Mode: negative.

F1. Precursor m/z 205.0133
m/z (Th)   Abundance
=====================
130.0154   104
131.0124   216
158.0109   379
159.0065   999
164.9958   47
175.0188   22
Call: Best ion formula, uncertain: C10H5O5-. This ion alone may not settle the call. RT = 9.7 min CE 30.

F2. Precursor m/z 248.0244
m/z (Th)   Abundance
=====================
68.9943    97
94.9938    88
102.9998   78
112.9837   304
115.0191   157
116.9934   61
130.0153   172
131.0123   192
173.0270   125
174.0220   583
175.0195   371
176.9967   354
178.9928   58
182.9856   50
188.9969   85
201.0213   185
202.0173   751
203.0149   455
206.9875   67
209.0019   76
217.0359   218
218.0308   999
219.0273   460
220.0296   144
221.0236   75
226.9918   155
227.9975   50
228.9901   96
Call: Mass differences fit CH2O2 to 202.0173, C2H2O3 to 174.0220. RT = 10.0 min CE 30.

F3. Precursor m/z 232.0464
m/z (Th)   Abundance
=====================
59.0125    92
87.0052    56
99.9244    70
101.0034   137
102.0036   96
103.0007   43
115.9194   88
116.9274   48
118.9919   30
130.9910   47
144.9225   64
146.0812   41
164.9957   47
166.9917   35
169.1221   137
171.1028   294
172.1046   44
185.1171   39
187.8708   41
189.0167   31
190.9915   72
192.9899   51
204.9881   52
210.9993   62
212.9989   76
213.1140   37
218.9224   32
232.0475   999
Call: Not annotated. RT = 9.9 min CE 30.

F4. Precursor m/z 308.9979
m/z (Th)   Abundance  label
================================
60.0215    21
72.0654    33
87.0075    20
182.9856   47         C6F5O-
204.9882   999
205.9912   49
220.9830   27
224.9940   522        C6H3F5NaO2- loss of CH2F2O2
245.0013   70
248.9774   86         C7F7O2- loss of H5NaO2
268.9853   37
Call: Likely formula C6H5F7O2 ([M-H+HCOONa]-, ion C7H5F7NaO4-). This ion alone may not settle the call. RT = 9.9 min CE 30.

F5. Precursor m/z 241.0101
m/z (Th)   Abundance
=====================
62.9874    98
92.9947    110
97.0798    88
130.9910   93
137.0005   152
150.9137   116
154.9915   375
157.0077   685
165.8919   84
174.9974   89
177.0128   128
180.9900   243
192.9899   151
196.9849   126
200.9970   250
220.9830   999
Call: Best ion formula, uncertain: C6H4F7O2-. RT = 9.6 min CE 30.

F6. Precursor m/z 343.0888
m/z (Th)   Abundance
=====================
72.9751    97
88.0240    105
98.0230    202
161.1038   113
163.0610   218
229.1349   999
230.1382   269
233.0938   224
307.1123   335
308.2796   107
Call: Best ion formula, uncertain: C15H20ClN2O3S-. This ion alone may not settle the call. RT = 9.5 min CE 30.

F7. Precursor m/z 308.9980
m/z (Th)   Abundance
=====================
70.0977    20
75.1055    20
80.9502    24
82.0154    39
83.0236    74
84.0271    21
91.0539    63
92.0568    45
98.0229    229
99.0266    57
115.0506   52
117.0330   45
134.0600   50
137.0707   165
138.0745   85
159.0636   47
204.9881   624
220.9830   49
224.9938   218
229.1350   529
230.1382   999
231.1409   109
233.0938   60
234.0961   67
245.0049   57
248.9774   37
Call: Best ion formula, uncertain: C7H5F7NaO4-. This ion alone may not settle the call. Much of the strong signal is not assigned to this ion. The spectrum may be mixed. RT = 9.5 min CE 30.

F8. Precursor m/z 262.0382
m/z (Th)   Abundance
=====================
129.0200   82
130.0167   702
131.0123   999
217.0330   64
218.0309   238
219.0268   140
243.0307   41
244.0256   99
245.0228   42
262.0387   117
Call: Likely metal adduct ion. RT = 10.0 min CE 30.

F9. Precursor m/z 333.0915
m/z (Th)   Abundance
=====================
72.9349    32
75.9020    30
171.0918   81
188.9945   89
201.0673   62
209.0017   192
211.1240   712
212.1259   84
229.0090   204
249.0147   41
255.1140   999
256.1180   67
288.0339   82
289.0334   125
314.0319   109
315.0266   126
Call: Best ion formula, uncertain: C16H17N2O4S-. The call may need more than this one scan. RT = 9.8 min CE 30.

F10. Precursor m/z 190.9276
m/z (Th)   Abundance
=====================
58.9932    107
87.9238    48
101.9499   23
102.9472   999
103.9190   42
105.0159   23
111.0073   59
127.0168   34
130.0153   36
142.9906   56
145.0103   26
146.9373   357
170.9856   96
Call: Likely inorganic or metal-containing ion. RT = 9.8 min CE 30.

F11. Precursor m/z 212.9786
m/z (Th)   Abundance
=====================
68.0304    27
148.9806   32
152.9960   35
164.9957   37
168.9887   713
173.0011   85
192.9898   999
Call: The ion is C4F7O2-. Much of the strong signal is not assigned to this ion. RT = 9.8 min CE 30.

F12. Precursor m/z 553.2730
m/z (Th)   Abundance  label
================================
52.9550    50
58.0282    106
59.0126    999        C2H3O2-
61.0282    442        C2H5O2-
71.0122    666
72.9916    983        C2HO3-
84.0439    102        C4H6NO-
92.9768    50
95.0237    88         C4H3N2O-
98.0229    412
100.0393   361        C4H6NO2-
105.0546   970        C4H9O3-
114.0540   213
115.0015   173
130.0490   205        C5H8NO3-
132.0655   436        C5H10NO3-
144.9490   59
149.0807   78         C6H13O4-
158.0448   83         C6H8NO4-
334.1524   115
422.2047   118
447.2349   86
465.2550   105
493.2536   89
510.2646   68         C21H40N3O11- loss of HNCO
525.2703   467
553.2797   449
Call: [M-H]- of C22H42N4O12; best candidate, uncertain: [N-]=[N+]=NCCOCCOCCOCCOCCOCCOCCOCCOCCNC(=O)COCC(=O)O. RT = 9.9 min CE 30.
Candidates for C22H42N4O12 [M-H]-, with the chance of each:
- [N-]=[N+]=NCCOCCOCCOCCOCCOCCOCCOCCOCCNC(=O)COCC(=O)O 64%
- other 36%

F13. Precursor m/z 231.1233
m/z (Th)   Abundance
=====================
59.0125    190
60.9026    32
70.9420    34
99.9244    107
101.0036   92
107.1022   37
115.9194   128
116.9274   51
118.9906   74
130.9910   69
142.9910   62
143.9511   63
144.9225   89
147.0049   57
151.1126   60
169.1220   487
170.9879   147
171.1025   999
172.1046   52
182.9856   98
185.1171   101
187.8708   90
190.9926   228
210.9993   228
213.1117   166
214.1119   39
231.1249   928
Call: Mass differences fit H2O to 213.1117, CH2O2 to 185.1171. RT = 9.9 min CE 30.

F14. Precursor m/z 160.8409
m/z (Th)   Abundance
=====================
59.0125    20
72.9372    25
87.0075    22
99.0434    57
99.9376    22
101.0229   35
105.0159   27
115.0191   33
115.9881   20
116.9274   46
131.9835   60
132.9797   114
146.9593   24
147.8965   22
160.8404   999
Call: Likely inorganic or metal-containing ion. This scan alone may not settle the call. RT = 9.7 min CE 30.

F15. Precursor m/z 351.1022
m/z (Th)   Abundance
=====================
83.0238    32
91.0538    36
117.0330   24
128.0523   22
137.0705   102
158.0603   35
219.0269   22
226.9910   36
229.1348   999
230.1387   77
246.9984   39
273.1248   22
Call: Likely formula C16H20N2O5S ([M-H]-, ion C16H19N2O5S-). RT = 9.6 min CE 30.

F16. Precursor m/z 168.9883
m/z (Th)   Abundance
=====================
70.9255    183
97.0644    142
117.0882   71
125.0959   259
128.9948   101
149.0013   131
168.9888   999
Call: Likely inorganic or metal-containing ion. This scan alone may not settle the call. RT = 10.0 min CE 30.

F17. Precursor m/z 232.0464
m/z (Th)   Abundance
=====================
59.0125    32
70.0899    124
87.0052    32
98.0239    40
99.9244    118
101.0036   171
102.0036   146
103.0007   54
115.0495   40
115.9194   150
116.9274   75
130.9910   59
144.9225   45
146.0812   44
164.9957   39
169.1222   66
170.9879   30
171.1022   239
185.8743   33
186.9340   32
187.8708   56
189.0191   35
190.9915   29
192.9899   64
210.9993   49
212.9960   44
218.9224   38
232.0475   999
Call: Unknown. RT = 9.6 min CE 30.

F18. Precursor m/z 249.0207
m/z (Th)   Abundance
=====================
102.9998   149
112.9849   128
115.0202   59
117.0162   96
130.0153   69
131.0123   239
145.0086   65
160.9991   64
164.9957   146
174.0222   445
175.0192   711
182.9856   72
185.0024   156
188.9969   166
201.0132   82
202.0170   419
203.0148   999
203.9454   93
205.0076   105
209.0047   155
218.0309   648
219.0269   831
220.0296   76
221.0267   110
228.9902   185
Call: Mass differences fit CH2O2 to 203.0148, CH2O2 + H2O to 185.0024, C2H2O3 to 175.0192. RT = 9.8 min CE 30.

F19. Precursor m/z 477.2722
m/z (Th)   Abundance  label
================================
72.9378    45
115.0868   290        C5H11N2O-
130.0856   584        C6H12NO2-
155.0813   29
172.1086   371        C7H14N3O2-
173.0918   45         C7H13N2O3-
186.0547   372        C11H8NO2-
260.1260   66
277.1546   123        C15H21N2O3-
288.9915   34
302.1501   42
433.2448   999
434.2469   156
Call: Likely formula C24H38N4O6 ([M-H]-, ion C24H37N4O6-). Likely class: Polypeptides. RT = 9.7 min CE 30.
Candidates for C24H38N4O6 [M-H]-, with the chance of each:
- CC(C)CC(NC(=O)C(Cc1ccccc1)NC(=O)C(NC(=O)C(N)C(C)C)C(C)O)C(=O)O (in silico) 5%
- CCC(C)C(NC(=O)C(Cc1ccccc1)NC(=O)C(NC(=O)C(N)C(C)C)C(C)O)C(=O)O (in silico) 5%
- other 90%

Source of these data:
Organism or sample type: Homo sapiens
Acquired on: Agilent 6545 QTOF
Extract: 80% methanol
Material: breast cancer cells
Strain: MDA-MB-231
Genotype: control (empty vector)
Sample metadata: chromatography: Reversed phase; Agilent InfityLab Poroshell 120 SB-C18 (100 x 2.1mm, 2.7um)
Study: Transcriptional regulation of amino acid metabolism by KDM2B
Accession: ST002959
